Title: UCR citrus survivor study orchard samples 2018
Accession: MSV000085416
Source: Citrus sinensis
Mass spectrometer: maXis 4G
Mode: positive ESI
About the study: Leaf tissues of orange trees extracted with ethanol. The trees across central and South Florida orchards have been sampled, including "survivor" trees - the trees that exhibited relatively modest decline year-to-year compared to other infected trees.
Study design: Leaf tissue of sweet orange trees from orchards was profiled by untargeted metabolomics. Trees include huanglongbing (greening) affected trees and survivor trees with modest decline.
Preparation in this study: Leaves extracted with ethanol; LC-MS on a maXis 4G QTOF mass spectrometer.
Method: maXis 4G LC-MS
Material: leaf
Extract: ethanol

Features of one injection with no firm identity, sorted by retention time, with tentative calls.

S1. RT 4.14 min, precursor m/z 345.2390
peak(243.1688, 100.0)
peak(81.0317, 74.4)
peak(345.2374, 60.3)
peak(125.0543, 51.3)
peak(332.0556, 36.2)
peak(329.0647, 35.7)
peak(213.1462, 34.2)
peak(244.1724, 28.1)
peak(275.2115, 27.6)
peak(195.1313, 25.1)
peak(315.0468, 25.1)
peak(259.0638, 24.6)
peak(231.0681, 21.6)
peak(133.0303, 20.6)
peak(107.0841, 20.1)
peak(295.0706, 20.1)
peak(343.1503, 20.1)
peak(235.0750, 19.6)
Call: Tentative composition C20H34NaO3+. This scan alone may not settle the call. Some main peaks are unassigned, so the spectrum may be mixed.

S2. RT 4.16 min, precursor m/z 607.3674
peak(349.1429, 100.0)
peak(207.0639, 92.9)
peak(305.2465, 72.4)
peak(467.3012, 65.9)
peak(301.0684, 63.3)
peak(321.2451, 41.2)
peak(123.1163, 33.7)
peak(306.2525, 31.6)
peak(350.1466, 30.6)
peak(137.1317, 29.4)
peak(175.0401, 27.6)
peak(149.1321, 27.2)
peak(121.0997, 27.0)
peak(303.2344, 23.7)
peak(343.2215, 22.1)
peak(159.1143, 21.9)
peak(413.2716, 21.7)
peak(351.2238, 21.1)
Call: By mass alone: 149.1321 C11H17+, 123.1163 C9H15+.

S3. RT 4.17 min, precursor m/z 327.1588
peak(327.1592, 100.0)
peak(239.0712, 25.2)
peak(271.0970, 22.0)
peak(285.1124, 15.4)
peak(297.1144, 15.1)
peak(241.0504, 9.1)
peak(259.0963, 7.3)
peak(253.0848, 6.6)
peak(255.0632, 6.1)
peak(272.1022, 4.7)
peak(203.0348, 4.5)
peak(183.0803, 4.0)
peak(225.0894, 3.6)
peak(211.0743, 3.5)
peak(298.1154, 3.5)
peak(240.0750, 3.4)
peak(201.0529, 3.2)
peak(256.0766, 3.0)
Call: C20H23O4+; most likely C20H22O4 as [M+H]+. No structure assigned.

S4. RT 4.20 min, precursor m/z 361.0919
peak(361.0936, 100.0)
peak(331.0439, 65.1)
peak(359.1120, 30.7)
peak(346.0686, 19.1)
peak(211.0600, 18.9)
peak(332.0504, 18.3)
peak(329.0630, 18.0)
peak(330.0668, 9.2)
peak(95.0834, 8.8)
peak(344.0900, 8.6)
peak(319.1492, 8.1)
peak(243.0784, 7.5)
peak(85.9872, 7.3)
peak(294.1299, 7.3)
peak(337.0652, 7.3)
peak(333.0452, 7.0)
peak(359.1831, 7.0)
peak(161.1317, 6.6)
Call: The ion is C18H17O8+.

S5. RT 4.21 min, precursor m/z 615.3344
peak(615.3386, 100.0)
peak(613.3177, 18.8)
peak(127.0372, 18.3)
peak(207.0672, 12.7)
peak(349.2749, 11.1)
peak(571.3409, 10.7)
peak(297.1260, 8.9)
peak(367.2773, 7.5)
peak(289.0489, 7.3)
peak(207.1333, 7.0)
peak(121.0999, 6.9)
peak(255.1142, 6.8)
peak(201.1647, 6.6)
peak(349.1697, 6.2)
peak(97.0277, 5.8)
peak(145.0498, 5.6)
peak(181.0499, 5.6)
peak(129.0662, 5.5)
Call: By mass alone: 145.0498 C6H9O4+, 129.0662 C5H9N2O2+.

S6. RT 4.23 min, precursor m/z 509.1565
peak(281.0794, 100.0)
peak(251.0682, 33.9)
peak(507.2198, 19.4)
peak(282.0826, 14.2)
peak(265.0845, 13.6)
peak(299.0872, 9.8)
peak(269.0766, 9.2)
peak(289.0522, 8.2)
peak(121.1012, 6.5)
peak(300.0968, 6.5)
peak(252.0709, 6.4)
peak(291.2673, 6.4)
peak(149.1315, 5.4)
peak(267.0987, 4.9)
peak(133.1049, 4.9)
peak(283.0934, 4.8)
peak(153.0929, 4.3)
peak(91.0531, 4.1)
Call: Reads as metal adduct ion.

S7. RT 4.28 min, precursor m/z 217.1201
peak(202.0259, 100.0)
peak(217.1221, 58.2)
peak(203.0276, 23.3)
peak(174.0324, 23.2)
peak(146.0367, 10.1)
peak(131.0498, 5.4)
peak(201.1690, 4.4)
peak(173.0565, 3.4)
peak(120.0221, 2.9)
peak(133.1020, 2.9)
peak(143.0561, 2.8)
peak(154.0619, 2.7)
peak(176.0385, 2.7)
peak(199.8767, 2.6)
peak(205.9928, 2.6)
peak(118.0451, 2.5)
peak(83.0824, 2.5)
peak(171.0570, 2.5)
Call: Tentative composition C12H18NaO2+. Another ion of the same compound would help confirm this.

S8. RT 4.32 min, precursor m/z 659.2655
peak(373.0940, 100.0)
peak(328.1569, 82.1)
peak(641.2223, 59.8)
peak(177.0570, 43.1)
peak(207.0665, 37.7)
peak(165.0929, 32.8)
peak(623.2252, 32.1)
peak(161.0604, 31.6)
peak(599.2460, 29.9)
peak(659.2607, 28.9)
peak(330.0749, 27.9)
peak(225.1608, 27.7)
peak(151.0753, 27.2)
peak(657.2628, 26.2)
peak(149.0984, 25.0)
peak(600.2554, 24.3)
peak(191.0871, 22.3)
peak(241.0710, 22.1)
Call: Tentative composition C32H44NaO13+. This scan alone may not settle the call.

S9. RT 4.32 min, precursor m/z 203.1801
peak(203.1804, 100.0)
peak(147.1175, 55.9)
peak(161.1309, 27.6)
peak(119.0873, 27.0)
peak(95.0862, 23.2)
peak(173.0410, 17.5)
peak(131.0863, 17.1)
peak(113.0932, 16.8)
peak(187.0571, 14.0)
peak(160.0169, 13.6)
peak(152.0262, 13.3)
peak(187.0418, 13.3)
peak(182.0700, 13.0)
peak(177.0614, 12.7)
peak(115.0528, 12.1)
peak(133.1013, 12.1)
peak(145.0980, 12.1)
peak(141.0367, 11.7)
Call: Tentative composition C15H23+.

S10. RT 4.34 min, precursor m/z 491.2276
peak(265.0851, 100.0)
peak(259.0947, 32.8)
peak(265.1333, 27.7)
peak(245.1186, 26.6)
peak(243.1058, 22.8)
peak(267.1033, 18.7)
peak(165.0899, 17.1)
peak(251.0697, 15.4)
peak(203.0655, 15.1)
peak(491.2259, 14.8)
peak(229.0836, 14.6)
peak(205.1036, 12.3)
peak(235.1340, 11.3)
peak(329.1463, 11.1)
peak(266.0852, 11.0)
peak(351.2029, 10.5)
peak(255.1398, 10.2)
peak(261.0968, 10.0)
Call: Tentative composition C26H35O9+. This scan alone may not settle the call.

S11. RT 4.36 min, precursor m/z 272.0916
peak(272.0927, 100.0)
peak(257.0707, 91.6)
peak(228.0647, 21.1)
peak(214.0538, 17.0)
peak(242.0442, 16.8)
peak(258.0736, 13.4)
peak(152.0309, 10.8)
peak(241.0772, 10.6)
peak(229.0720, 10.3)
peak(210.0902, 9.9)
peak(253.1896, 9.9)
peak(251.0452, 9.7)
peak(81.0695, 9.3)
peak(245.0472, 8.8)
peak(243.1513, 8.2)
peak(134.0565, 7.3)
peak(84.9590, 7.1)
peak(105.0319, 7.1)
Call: C15H14NO4+; most likely C15H13NO4 as [M+H]+. No structure assigned.

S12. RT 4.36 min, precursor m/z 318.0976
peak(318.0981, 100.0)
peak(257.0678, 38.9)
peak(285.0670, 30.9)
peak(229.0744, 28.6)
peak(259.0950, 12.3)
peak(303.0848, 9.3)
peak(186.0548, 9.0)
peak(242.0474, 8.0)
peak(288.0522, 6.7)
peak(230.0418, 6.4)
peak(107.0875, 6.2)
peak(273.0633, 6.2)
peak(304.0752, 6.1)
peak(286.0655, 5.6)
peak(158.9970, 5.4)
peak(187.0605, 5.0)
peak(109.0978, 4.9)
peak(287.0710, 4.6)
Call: C16H16NO6+; most likely C16H15NO6 as [M+H]+. No structure assigned.

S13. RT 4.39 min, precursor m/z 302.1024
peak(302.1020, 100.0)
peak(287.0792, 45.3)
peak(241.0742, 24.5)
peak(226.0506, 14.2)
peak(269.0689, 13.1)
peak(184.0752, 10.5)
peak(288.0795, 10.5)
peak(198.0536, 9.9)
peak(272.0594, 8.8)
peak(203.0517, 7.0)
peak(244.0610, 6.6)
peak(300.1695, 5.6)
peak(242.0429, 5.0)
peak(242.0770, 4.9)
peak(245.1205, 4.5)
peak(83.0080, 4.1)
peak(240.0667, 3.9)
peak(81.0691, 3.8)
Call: The ion is C16H16NO5+. This scan alone may not settle the call.
Ranked candidates for C16H15NO5 [M+H]+: Citpressine I, COc1cc(O)c2c(=O)c3ccc(O)c(OC)c3n(C)c2c1 9% | Citrusinine I, COc1cc(O)c2c(=O)c3cccc(O)c3n(C)c2c1OC 8% | 1,5-dihydroxy-2,3-dimethoxy-10-methyl-9-acridone, COc1cc2c(c(O)c1OC)c(=O)c1cccc(O)c1n2C 4% | grandisine I, COc1cc(O)c2c(=O)c3ccc(OC)c(O)c3n(C)c2c1 4% | none of these 75%
Peak assignments: 81.0691 C6H9+ | 184.0752 C12H10NO+ | 226.0506 C13H8NO3+ (C3H8O2 lost) | 241.0742 C14H11NO3+• | 244.0610 C13H10NO4+ (C3H6O lost) | 269.0689 C15H11NO4+• | 287.0792 C15H13NO5+• | 302.1020 C16H16NO5+ precursor

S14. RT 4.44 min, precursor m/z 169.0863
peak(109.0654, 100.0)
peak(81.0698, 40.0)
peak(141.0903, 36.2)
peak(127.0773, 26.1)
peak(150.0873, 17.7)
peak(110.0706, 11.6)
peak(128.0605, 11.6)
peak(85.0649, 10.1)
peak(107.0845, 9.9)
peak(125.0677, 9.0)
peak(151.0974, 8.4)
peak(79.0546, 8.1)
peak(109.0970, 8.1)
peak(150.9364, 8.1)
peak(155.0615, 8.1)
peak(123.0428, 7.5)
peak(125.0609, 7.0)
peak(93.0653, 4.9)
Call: The ion is C9H13O3+. This scan alone may not settle the call.
Peak assignments: 79.0546 C6H7+ (C3H6O3 lost) | 81.0698 C6H9+ (C3H4O3 lost) | 85.0649 C5H9O+ (C4H4O2 lost) | 109.0654 C7H9O+ (C2H4O2 lost) | 141.0903 C8H13O2+ (CO lost)

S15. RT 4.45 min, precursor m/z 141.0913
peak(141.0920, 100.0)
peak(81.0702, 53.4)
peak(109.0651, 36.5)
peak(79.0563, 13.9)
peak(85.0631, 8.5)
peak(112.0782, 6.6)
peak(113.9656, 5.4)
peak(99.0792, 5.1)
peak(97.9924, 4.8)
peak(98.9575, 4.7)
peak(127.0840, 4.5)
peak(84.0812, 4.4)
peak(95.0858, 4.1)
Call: C8H13O2+; most likely C8H12O2 as [M+H]+. No structure assigned. This scan alone may not settle the call.
Ranked candidates for C8H12O2 [M+H]+: 2-methoxy-3,4-dimethylcyclopent-2-en-1-one, COC1=C(C)C(C)CC1=O 7% | methyl 3-methylcyclopentene-1-carboxylate, COC(=O)C1=CC(C)CC1 5% | methyl (2E,5E)-hepta-2,5-dienoate, CC=CCC=CC(=O)OC 5% | 6-methoxyhepta-2,4,6-trien-3-ol, C=C(C=CC(O)=CC)OC 4% | none of these 79%
Peak assignments: 81.0702 C6H9+ (C2H4O2 lost) | 95.0858 C7H11+ (CH2O2 lost) | 109.0651 C7H9O+ (CH4O lost) | 141.0920 C8H13O2+ precursor

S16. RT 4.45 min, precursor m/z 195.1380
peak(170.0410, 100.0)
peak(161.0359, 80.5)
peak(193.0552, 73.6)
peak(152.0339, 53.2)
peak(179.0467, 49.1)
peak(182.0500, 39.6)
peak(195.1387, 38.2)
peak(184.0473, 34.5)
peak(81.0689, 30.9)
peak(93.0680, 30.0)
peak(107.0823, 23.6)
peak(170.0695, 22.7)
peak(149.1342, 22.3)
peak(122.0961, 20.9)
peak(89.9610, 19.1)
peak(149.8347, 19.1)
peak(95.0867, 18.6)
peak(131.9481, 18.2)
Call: Tentative composition C12H19O2+. Some main peaks are unassigned, so the spectrum may be mixed.

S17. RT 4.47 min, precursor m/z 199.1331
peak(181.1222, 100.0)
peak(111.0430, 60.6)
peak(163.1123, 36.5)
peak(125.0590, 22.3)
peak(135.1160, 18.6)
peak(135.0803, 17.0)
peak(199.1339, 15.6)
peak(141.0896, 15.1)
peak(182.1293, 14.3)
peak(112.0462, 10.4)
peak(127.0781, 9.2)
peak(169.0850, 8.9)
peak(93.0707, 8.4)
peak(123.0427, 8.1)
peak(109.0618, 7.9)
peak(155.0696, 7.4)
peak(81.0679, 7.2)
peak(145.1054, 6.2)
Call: C11H19O3+; most likely C11H18O3 as [M+H]+. No structure assigned. This scan alone may not settle the call.
Peak assignments: 93.0707 C7H9+ | 111.0430 C6H7O2+ (C5H12O lost) | 125.0590 C7H9O2+ (C4H10O lost) | 135.0803 C9H11O+ (C2H8O2 lost) | 135.1160 C10H15+ (CH2O2 + H2O lost) | 155.0696 C8H11O3+ (C3H8 lost) | 163.1123 C11H15O+ (2 H2O lost) | 169.0850 C9H13O3+ (C2H6 lost) | 181.1222 C11H17O2+ (H2O lost) | 199.1339 C11H19O3+ precursor

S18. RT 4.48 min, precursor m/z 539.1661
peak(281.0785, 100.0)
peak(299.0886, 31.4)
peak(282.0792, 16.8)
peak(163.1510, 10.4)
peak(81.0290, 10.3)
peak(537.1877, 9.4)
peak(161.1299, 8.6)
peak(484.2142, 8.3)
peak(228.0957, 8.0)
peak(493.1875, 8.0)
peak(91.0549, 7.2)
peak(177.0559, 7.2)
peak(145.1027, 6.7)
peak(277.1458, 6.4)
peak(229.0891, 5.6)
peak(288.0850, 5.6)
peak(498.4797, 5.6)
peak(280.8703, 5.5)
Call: The ion is C30H28NaO8+. This scan alone may not settle the call.
Peak assignments: 91.0549 C7H7+ | 281.0785 C15H14NaO4+ | 299.0886 C15H16NaO5+

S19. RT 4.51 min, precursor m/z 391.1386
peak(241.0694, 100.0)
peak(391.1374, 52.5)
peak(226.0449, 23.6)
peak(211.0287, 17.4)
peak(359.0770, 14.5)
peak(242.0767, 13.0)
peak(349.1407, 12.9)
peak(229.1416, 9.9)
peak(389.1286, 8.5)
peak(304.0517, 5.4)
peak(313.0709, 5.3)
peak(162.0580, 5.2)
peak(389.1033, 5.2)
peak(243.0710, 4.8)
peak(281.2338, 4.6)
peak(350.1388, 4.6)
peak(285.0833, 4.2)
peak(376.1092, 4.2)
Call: Tentative composition C20H23O8+.

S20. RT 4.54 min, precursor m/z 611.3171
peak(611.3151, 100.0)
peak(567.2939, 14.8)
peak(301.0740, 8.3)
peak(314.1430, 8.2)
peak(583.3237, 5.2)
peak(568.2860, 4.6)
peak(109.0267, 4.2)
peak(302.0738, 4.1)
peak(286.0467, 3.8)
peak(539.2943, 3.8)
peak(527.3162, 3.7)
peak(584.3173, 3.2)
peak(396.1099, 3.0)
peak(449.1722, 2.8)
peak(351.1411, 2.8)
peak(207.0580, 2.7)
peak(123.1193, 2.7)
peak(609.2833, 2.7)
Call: C29H44N6NaO7+; most likely C29H44N6O7 as [M+Na]+. No structure assigned. Likely class: Carboxylic acids and derivatives. Another ion of the same compound would help confirm this.
Peak assignments: 207.0580 C4H12N2NaO6+ | 314.1430 C10H21N5NaO5+ | 539.2943 C26H40N6NaO5+ (C3H4O2 lost) | 568.2860 C28H41N4NaO7+• | 611.3151 C29H44N6NaO7+ precursor

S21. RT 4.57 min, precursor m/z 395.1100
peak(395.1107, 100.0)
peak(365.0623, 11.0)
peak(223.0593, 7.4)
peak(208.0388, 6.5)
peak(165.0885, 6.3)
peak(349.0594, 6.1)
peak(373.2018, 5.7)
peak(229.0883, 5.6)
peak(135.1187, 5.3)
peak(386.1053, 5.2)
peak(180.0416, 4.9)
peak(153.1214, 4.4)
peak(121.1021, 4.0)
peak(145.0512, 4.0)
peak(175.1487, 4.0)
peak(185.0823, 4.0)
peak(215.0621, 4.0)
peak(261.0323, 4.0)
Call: Unassigned.

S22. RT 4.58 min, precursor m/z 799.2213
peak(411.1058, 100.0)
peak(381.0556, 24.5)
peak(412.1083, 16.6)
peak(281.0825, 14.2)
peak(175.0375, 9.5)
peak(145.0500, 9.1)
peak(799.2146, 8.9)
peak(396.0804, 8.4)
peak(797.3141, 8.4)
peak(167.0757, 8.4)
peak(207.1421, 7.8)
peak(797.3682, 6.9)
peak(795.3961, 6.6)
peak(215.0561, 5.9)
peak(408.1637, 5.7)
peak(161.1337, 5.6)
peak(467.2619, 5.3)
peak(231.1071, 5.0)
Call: C40H40NaO16+; most likely C20H20O8 as [2M+Na]+. No structure assigned. Likely class: Flavonoids. Another ion of the same compound would help confirm this.
Peak assignments: 145.0500 C6H9O4+ | 175.0375 C8H8NaO3+ | 799.2146 C40H40NaO16+ precursor

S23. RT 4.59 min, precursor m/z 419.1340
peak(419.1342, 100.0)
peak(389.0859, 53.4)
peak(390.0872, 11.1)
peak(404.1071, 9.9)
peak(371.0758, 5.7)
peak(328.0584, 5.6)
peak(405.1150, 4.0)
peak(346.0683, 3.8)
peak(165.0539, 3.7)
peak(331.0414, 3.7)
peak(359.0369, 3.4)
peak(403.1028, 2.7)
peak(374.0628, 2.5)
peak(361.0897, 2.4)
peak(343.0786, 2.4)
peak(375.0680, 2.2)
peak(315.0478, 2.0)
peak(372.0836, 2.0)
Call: Tentatively 7-Hydroxy-3,3',4',5,6,8-hexamethoxyflavone, COc1ccc(-c2oc3c(OC)c(O)c(OC)c(OC)c3c(=O)c2OC)cc1OC or a related isomer (C21H22O9, [M+H]+). Likely class: Flavonoids.
Ranked candidates for C21H22O9 [M+H]+: COc1ccc(-c2oc3c(OC)c(OC)c(OC)c(O)c3c(=O)c2OC)cc1OC 30% | Natsudaidain, COc1ccc(-c2oc3c(OC)c(OC)c(OC)c(OC)c3c(=O)c2O)cc1OC 7% | 7-Hydroxy-3,3',4',5,6,8-hexamethoxyflavone, COc1ccc(-c2oc3c(OC)c(O)c(OC)c(OC)c3c(=O)c2OC)cc1OC 5% | Gardenin A, COc1cc(-c2cc(=O)c3c(O)c(OC)c(OC)c(OC)c3o2)cc(OC)c1OC 3% | none of these 55%
Peak assignments: 165.0539 C9H9O3+ | 328.0584 C17H12O7+• | 371.0758 C19H15O8+ (C2H8O lost) | 389.0859 C19H17O9+ (C2H6 lost) | 403.1028 C20H19O9+ (CH4 lost) | 419.1342 C21H23O9+ precursor

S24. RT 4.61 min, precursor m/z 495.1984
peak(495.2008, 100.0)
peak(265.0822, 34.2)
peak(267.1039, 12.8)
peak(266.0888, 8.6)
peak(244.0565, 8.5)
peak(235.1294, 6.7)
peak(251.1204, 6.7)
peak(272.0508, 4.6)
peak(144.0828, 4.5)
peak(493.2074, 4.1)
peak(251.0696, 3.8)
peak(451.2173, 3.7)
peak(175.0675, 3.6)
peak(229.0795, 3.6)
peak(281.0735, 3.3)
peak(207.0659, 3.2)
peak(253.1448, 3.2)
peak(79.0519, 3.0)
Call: Tentative composition C26H32NaO8+. This scan alone may not settle the call.

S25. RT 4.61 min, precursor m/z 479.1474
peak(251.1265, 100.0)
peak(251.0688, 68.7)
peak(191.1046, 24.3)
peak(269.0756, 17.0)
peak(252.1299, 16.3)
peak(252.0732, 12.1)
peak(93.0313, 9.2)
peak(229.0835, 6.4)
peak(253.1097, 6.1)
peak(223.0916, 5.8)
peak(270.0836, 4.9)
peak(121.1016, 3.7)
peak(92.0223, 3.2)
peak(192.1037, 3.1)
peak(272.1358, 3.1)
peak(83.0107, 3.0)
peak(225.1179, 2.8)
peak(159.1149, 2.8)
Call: Tentative composition C28H24NaO6+. This scan alone may not settle the call.
